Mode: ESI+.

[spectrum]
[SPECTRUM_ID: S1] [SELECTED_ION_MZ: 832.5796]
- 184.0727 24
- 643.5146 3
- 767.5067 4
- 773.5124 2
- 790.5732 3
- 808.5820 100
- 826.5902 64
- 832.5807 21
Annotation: Tentative composition C48H83NO8P+. It comes off at 314 s.

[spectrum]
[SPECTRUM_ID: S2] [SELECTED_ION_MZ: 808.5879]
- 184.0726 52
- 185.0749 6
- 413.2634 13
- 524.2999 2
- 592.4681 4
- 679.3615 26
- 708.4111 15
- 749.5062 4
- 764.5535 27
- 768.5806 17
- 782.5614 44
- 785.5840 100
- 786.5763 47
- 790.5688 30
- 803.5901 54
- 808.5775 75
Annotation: Tentative composition C46H83NO8P+. A better scan would help confirm this. Much of the strong signal is not assigned to this ion. It comes off at 304 s.

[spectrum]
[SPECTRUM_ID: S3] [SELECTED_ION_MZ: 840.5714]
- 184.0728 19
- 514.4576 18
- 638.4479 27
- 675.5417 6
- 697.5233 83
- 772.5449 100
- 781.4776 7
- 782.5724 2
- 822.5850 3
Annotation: Tentatively the lipid PC 36:2;O2 (C44H84NO10P, [M+Na]+). This ion alone may not settle the call. It comes off at 312 s.
Annotated peaks: 638.4479 = C34H66NNaO6P+

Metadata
Organism or sample type: Homo sapiens
Sample: material: plasma
Title: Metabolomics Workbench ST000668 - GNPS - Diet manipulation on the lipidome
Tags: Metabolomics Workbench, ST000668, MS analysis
